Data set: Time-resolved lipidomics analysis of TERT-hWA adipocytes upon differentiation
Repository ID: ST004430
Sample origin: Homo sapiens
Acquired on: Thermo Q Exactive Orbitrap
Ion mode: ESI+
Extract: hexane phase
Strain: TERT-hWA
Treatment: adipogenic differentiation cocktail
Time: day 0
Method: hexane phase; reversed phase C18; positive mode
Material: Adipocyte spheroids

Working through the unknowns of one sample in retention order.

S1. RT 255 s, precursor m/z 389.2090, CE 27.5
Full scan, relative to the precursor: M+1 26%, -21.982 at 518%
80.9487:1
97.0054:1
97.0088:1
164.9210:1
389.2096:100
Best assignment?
Ion formula C24H30NaO3+; adduct and structure open. This ion alone may not settle the call.

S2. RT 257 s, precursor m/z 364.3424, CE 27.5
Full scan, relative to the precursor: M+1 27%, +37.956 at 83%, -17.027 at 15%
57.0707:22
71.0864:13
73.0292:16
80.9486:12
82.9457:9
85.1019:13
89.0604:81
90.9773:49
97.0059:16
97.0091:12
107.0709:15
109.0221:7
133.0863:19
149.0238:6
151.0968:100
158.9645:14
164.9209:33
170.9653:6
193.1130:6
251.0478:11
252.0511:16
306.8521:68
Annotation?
Tentatively 2-[2-(2-tetradecoxyethoxy)ethoxy]ethanol, CCCCCCCCCCCCCCOCCOCCOCCO or a related isomer (C20H42O4, [M+NH4]+).
Chance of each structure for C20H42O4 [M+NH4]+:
2-[2-(2-tetradecoxyethoxy)ethoxy]ethanol, CCCCCCCCCCCCCCOCCOCCOCCO (60%)
not listed (40%)
Peak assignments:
57.0707 C4H9+
71.0864 C5H11+
73.0292 C3H5O2+
85.1019 C6H13+
107.0709 C4H11O3+
151.0968 C6H15O4+

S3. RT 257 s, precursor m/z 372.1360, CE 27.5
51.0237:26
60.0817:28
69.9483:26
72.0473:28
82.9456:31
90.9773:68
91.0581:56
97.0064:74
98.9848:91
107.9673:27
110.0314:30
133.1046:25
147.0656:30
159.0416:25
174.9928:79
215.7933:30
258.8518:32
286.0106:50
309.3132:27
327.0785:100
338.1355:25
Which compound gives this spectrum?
Losses from the precursor: C2H7N to 327.0785. Low-mass fragments fit 147.0656 C6H11O4+. Formula: undetermined. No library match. The spectrum may be mixed.

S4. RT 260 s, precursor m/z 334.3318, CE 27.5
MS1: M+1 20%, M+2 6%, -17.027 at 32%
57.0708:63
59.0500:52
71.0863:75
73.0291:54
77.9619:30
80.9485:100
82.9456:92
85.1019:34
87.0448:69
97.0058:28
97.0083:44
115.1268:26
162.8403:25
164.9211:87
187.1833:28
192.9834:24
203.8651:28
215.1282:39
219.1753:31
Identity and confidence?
Tentative composition C19H44NO3+. A better scan would help confirm this. Much of the strong signal is not assigned to this ion.

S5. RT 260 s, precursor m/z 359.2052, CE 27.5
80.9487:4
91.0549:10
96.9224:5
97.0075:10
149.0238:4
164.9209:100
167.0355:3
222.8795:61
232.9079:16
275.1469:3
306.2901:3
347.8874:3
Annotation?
Tentative composition C21H28NO4+. The selected precursor is its M+1 isotope peak. The spectrum may be mixed.

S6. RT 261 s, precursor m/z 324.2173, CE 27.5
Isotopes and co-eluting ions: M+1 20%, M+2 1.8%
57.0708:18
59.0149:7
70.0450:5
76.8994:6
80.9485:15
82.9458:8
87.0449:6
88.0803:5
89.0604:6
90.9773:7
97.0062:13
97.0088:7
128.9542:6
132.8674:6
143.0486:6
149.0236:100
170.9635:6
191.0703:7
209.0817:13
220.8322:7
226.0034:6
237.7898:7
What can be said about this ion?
Ion formula C18H30NO4+; adduct and structure open. A better scan would help confirm this.
Chance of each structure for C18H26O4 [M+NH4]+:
2-O-heptyl 1-O-propyl benzene-1,2-dicarboxylate, CCCCCCCOC(=O)c1ccccc1C(=O)OCCC (13%)
CCCOC(=O)c1ccccc1C(=O)OC(C(C)C)C(C)C (5%)
4-O-heptyl 1-O-propyl benzene-1,4-dicarboxylate, CCCCCCCOC(=O)c1ccc(C(=O)OCCC)cc1 (4%)
not listed (78%)
Peak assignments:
57.0708 C4H9+
87.0449 C4H7O2+
143.0486 C10H7O+
149.0236 C8H5O3+
209.0817 C11H13O4+

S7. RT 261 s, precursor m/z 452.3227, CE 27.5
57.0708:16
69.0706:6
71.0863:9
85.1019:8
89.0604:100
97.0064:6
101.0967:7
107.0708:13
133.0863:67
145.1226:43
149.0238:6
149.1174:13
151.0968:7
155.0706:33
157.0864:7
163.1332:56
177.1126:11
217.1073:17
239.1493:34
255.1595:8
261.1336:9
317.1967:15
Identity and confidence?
[M+NH4]+ of C22H42O8, probably Bis[2-(2-butoxyethoxy)ethyl] hexandioate, CCCCOCCOCCOC(=O)CCCCC(=O)OCCOCCOCCCC. The spectrum may be mixed.
Chance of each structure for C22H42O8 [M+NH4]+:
Bis[2-(2-butoxyethoxy)ethyl] hexandioate, CCCCOCCOCCOC(=O)CCCCC(=O)OCCOCCOCCCC (71%)
not listed (29%)
Peak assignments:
57.0708 C4H9+
69.0706 C5H9+
71.0863 C5H11+
85.1019 C6H13+
89.0604 C4H9O2+
101.0967 C6H13O+
107.0708 C4H11O3+
133.0863 C6H13O3+
145.1226 C8H17O2+
149.0238 C8H5O3+
149.1174 C7H17O3+
151.0968 C6H15O4+
155.0706 C8H11O3+
157.0864 C8H13O3+
163.1332 C8H19O3+
177.1126 C8H17O4+
217.1073 C10H17O5+
239.1493 C10H23O6+

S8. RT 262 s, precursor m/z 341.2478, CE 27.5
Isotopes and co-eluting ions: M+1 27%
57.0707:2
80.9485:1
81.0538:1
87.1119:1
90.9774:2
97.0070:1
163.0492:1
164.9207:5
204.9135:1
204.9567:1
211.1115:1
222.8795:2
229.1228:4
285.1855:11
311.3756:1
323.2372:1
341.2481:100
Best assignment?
Tentative composition C23H33O2+.
Peak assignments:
57.0707 C4H9+
211.1115 C15H15O+
229.1228 C15H17O2+
285.1855 C19H25O2+
323.2372 C23H31O+
341.2481 C23H33O2+ (precursor)

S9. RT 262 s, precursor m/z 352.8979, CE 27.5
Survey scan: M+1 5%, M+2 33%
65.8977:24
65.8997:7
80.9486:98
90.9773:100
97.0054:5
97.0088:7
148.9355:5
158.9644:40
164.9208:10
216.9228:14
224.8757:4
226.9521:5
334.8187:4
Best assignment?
Reads as inorganic or metal-containing ion.

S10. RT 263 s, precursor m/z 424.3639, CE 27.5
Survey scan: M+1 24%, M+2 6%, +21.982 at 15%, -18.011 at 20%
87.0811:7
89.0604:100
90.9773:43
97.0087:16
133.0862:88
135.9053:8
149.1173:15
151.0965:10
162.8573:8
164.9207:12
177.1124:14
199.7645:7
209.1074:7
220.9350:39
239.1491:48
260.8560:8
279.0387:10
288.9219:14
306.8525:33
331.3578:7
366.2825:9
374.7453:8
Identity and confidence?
Tentatively Laureth-5, CCCCCCCCCCCCOCCOCCOCCOCCOCCO or a related isomer (C22H46O6, [M+NH4]+).
Chance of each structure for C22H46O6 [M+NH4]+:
Laureth-5, CCCCCCCCCCCCOCCOCCOCCOCCOCCO (58%)
CCCCCCCCCCC(C)OCCOCCOCCOCCOCCO (11%)
not listed (31%)
Peak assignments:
87.0811 C5H11O+
149.1173 C7H17O3+
151.0965 C6H15O4+
239.1491 C10H23O6+

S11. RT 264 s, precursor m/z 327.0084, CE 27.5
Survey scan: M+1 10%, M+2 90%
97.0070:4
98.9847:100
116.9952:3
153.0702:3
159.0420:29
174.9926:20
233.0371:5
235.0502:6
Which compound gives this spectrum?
Tentative composition C9H19Cl3O4P+.

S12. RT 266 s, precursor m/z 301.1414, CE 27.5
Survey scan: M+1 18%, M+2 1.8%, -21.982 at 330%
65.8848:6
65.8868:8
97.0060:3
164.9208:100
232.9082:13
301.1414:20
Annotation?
Ion formula C16H22NaO4+; adduct and structure open. This ion alone may not settle the call. Much of the strong signal is not assigned to this ion.

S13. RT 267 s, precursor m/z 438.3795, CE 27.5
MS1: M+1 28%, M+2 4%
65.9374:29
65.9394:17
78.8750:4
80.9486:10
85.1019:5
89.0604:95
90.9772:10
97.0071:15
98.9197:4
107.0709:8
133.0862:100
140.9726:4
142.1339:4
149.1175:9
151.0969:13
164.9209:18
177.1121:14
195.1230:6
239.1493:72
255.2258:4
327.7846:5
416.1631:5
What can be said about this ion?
Ion C23H52NO6+, likely [M+NH4]+ of C23H48O6; structure open. Likely class: Organooxygen compounds.
Chance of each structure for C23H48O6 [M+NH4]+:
2-[2-[2-[2-(2-tridecoxyethoxy)ethoxy]ethoxy]ethoxy]ethanol, CCCCCCCCCCCCCOCCOCCOCCOCCOCCO (30%)
CCCCCCCCCCCC(C)OCCOCCOCCOCCOCCO (in silico) (7%)
not listed (63%)
Peak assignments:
85.1019 C6H13+
107.0709 C4H11O3+
149.1175 C7H17O3+
151.0969 C6H15O4+
195.1230 C8H19O5+
239.1493 C10H23O6+

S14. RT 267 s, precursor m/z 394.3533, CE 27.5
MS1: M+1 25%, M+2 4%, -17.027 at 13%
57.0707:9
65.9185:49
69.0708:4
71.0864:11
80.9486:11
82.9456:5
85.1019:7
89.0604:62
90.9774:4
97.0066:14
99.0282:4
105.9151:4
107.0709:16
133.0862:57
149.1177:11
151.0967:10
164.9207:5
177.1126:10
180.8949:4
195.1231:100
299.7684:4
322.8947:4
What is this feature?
Ion C21H48NO5+, likely [M+NH4]+ of C21H44O5; structure open.
Chance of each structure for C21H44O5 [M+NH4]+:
2-[2-[2-(2-tridecoxyethoxy)ethoxy]ethoxy]ethanol, CCCCCCCCCCCCCOCCOCCOCCOCCO (23%)
CCCCCCCCCCCC(C)OCCOCCOCCOCCO (in silico) (4%)
not listed (73%)
Peak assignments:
57.0707 C4H9+
69.0708 C5H9+
71.0864 C5H11+
85.1019 C6H13+
107.0709 C4H11O3+
149.1177 C7H17O3+
151.0967 C6H15O4+
195.1231 C8H19O5+

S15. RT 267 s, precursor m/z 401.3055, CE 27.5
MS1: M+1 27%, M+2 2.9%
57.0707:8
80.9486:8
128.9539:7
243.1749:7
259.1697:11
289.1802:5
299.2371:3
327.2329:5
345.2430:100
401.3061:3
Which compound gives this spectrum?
Tentative composition C26H41O3+.
Peak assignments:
57.0707 C4H9+
243.1749 C17H23O+
259.1697 C17H23O2+
289.1802 C18H25O3+
327.2329 C22H31O2+
345.2430 C22H33O3+
401.3061 C26H41O3+ (precursor)

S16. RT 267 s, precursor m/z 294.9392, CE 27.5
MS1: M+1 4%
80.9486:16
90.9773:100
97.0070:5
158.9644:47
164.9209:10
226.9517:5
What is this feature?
Reads as inorganic or metal-containing ion.

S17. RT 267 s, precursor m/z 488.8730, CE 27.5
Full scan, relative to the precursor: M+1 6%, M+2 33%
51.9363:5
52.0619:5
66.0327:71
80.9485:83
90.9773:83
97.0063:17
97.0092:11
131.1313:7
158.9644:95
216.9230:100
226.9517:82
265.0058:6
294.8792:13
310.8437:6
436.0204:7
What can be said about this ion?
Reads as inorganic or metal-containing ion.

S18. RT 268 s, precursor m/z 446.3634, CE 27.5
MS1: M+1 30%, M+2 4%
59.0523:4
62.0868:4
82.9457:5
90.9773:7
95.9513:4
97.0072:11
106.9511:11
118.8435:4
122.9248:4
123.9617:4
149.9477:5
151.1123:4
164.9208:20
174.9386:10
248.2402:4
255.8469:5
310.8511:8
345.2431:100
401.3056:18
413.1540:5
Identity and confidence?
Losses from the precursor: C2H7N to 401.3056. Tentative formulas, best first: C28H48NO3+ 0.24. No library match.

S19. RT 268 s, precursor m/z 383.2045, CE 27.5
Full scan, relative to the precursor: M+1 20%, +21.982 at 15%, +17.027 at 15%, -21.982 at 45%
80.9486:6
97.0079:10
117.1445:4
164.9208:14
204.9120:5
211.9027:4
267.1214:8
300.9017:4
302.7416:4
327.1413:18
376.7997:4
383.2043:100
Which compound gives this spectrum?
[M+Na]+ of C18H32O7; best candidate, uncertain: Tributyl citrate, CCCCOC(=O)CC(O)(CC(=O)OCCCC)C(=O)OCCCC.

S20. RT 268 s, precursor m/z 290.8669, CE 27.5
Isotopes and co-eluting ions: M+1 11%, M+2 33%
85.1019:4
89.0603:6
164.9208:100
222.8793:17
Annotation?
Reads as inorganic or metal-containing ion.

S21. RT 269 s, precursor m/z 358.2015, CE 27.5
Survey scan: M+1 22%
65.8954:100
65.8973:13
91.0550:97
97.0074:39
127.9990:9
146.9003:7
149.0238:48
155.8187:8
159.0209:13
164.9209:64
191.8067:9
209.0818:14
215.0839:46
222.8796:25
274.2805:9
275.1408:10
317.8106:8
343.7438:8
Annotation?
Tentative composition C21H28NO4+. The call may need more than this one scan. Much of the strong signal is not assigned to this ion.

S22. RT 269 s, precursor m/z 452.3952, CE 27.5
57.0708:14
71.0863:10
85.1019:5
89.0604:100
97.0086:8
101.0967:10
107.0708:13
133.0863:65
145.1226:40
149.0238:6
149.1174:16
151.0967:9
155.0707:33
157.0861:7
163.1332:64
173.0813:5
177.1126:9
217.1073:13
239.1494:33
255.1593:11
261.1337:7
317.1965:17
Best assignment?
Ion C24H54NO6+, likely [M+NH4]+ of C24H50O6; structure open. The spectrum may be mixed.
Chance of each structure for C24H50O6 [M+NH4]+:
CCCCCCCCCCCCCCOCCOCCOCCOCCOCCO (20%)
CCCCCCCCCCOCCOCCOCCOCCOCCOCCCC (9%)
not listed (71%)
Peak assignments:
57.0708 C4H9+
71.0863 C5H11+
85.1019 C6H13+
101.0967 C6H13O+
107.0708 C4H11O3+
145.1226 C8H17O2+
149.1174 C7H17O3+
151.0967 C6H15O4+
155.0707 C8H11O3+
157.0861 C8H13O3+
163.1332 C8H19O3+
173.0813 C8H13O4+
239.1494 C10H23O6+
